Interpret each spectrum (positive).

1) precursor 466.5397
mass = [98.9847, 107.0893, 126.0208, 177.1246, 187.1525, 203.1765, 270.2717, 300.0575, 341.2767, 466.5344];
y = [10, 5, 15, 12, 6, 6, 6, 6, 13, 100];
No formula scored well. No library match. Elutes at 500 s.

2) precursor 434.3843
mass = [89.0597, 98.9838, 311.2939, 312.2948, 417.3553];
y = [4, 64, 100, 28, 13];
Composition C24H52NO5+; not identified further. Much of the strong signal is not assigned to this ion. Elutes at 492 s.

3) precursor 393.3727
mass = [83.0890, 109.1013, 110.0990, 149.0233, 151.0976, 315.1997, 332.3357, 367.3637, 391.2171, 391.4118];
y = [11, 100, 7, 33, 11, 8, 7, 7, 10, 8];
ann = ["", "C8H13+", "", "", "", "", "", "", "", ""]
Composition C26H49O2+; not identified further. A better scan would help confirm this. Elutes at 502 s.

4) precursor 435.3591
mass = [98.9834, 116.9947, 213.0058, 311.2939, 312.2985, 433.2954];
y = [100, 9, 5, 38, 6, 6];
ann = ["H4O4P+", "", "", "", "", ""]
[M+H]+ of C24H51O4P; best candidate, uncertain: Tris(2-ethylhexyl)phosphate, CCCCC(CC)COP(=O)(OCC(CC)CCCC)OCC(CC)CCCC. A better scan would help confirm this. Elutes at 494 s.
Chance of each structure for C24H51O4P [M+H]+: 62% Tris(2-ethylhexyl)phosphate, CCCCC(CC)COP(=O)(OCC(CC)CCCC)OCC(CC)CCCC | 7% dodecyl dihexyl phosphate, CCCCCCCCCCCCOP(=O)(OCCCCCC)OCCCCCC | 5% trioctyl phosphate, CCCCCCCCOP(=O)(OCCCCCCCC)OCCCCCCCC | 3% didodecyl hydrogen phosphate, CCCCCCCCCCCCOP(=O)(O)OCCCCCCCCCCCC | 23% other

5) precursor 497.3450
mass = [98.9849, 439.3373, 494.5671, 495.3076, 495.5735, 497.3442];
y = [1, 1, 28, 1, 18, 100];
Best ion formula, uncertain: C28H49O7+. A better scan would help confirm this. Elutes at 483 s.

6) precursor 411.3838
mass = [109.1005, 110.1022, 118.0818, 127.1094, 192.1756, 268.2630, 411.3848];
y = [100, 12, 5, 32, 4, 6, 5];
ann = ["C8H13+", "", "", "", "", "", "precursor"]
Composition C26H51O3+; not identified further. A better scan would help confirm this. Elutes at 503 s.

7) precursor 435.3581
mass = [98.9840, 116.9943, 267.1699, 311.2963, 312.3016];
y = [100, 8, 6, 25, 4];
ann = ["H4O4P+", "", "C12H28O4P+ (C12H24 lost)", "", ""]
Ion C24H52O4P+, likely [M+H]+ of C24H51O4P; structure open. A better scan would help confirm this. Elutes at 496 s.
Chance of each structure for C24H51O4P [M+H]+: 31% Tris(2-ethylhexyl)phosphate, CCCCC(CC)COP(=O)(OCC(CC)CCCC)OCC(CC)CCCC | 3% trioctyl phosphate, CCCCCCCCOP(=O)(OCCCCCCCC)OCCCCCCCC | 66% other

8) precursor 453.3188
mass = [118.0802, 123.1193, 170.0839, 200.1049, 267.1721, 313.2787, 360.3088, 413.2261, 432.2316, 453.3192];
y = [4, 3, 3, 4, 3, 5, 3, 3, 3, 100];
Best ion formula, uncertain: C26H45O6+. A better scan would help confirm this. Elutes at 483 s.

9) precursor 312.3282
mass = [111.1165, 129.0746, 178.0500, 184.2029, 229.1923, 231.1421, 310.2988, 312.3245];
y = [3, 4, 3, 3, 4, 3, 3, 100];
Best ion formula, uncertain: C20H42NO+. A better scan would help confirm this. Elutes at 495 s.

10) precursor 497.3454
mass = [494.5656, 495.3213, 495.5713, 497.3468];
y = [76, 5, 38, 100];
Best ion formula, uncertain: C28H49O7+. A better scan would help confirm this. Much of the strong signal is not assigned to this ion. Elutes at 480 s.

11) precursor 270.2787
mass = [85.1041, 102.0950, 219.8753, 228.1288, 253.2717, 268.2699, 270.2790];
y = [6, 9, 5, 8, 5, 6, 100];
Composition C17H36NO+; not identified further. A better scan would help confirm this. Elutes at 488 s.

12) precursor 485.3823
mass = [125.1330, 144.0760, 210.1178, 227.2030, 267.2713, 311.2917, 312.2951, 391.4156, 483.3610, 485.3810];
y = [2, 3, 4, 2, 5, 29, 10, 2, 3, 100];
Ion C28H53O6+, likely [M+H]+ of C28H52O6; structure open. Elutes at 477 s.

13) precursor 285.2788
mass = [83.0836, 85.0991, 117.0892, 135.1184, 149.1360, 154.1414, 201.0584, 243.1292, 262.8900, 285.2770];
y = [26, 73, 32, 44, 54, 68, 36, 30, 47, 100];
Ion C18H37O2+, likely [M+H]+ of C18H36O2; structure open. Much of the strong signal is not assigned to this ion. Elutes at 488 s.

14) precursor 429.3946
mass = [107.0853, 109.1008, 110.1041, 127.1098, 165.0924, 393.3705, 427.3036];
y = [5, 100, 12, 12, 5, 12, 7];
ann = ["C8H11+", "C8H13+", "", "", "", "C26H49O2+ (2 H2O lost)", ""]
Composition C26H53O4+; not identified further. A better scan would help confirm this. Elutes at 502 s.

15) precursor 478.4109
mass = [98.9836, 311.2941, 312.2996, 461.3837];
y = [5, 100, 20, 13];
Composition C26H56NO6+; not identified further. Much of the strong signal is not assigned to this ion. Elutes at 491 s.

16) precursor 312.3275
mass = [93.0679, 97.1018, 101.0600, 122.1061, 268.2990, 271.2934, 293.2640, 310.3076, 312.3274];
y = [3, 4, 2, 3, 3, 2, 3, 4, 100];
Best ion formula, uncertain: C20H42NO+. A better scan would help confirm this. Elutes at 494 s.

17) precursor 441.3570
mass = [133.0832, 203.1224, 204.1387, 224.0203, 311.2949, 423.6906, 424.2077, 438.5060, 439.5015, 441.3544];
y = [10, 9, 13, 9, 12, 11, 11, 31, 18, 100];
Best ion formula, uncertain: C26H49O5+. A better scan would help confirm this. Elutes at 478 s.

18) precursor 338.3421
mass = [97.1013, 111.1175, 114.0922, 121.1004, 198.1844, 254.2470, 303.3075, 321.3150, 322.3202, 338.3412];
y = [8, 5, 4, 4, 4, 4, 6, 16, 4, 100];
Composition C22H44NO+; not identified further. A better scan would help confirm this. Elutes at 501 s.

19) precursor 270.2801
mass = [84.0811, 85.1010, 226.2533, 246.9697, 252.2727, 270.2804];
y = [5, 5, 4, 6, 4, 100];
ann = ["C5H10N+ (C12H26O lost)", "C6H13+ (C11H23NO lost)", "C15H32N+ (C2H4O lost)", "", "", "precursor"]
Ion C17H36NO+, likely [M+H]+ of C17H35NO; structure open. Elutes at 487 s.

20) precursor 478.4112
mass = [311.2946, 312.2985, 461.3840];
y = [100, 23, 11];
Composition C26H56NO6+; not identified further. Much of the strong signal is not assigned to this ion. Elutes at 489 s.

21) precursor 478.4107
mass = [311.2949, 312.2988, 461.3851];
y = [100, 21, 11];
Composition C26H56NO6+; not identified further. Much of the strong signal is not assigned to this ion. Elutes at 491 s.

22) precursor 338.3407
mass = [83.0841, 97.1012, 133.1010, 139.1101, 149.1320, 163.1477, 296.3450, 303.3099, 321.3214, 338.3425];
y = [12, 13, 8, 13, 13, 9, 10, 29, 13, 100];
Best ion formula, uncertain: C22H44NO+. Elutes at 499 s.

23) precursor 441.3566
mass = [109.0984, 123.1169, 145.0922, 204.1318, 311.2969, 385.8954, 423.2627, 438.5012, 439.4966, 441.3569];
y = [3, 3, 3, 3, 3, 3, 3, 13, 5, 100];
Best ion formula, uncertain: C26H49O5+. A better scan would help confirm this. Elutes at 477 s.

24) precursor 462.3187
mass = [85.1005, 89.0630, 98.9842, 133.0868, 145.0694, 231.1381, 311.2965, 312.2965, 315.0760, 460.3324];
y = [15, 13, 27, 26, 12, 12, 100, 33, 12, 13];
Best ion formula, uncertain: C27H44NO5+. A better scan would help confirm this. Elutes at 478 s.

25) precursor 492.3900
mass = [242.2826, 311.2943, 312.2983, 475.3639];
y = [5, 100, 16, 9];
ann = ["C16H36N+", "C20H39O2+ (C6H15NO5 lost)", "", "C26H51O7+ (NH3 lost)"]
[M+NH4]+ of C26H50O7; a weak lead is 2-[2-[2-(2-octadecanoyloxyethoxy)ethoxy]ethoxy]acetic acid, CCCCCCCCCCCCCCCCCC(=O)OCCOCCOCCOCC(=O)O or something close to it. Elutes at 483 s.
Chance of each structure for C26H50O7 [M+NH4]+: 63% 2-[2-[2-(2-octadecanoyloxyethoxy)ethoxy]ethoxy]acetic acid, CCCCCCCCCCCCCCCCCC(=O)OCCOCCOCCOCC(=O)O | 37% other

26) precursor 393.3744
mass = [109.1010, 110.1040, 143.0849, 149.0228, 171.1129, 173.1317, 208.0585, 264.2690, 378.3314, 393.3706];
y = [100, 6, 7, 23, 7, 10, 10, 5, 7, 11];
ann = ["C8H13+", "", "", "", "", "C13H17+", "", "", "", "precursor"]
Best ion formula, uncertain: C26H49O2+. A better scan would help confirm this. Elutes at 503 s.

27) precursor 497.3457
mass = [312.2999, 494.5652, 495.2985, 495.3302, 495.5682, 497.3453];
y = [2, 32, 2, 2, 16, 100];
Best ion formula, uncertain: C28H49O7+. A better scan would help confirm this. Elutes at 481 s.

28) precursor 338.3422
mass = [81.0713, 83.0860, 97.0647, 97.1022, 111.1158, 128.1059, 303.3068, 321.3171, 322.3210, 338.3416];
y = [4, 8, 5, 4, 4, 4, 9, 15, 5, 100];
ann = ["", "C6H11+", "C6H9O+", "", "C8H15+", "C7H14NO+", "", "", "", "precursor"]
Composition C22H44NO+; not identified further. Elutes at 501 s.

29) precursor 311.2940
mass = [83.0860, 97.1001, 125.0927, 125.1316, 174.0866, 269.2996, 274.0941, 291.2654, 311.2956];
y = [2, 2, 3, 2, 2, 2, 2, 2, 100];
Ion C20H39O2+, likely [M+H]+ of C20H38O2; structure open. Elutes at 480 s.

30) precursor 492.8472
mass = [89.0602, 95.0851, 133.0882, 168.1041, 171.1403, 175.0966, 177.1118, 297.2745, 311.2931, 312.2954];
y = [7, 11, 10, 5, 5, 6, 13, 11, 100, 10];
Small ions: 95.0851 C7H11+, 89.0602 C4H9O2+. No formula scored well. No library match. Elutes at 476 s.

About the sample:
Organism: Homo sapiens
Instrument: maXis
Preparation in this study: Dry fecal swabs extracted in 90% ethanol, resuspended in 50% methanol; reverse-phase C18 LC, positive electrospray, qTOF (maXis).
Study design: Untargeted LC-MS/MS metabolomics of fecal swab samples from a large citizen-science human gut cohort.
Sample: extract: 90% ethanol, resuspended in 50% methanol; material: feces
Study: AmericanGut3K dataset
Accession: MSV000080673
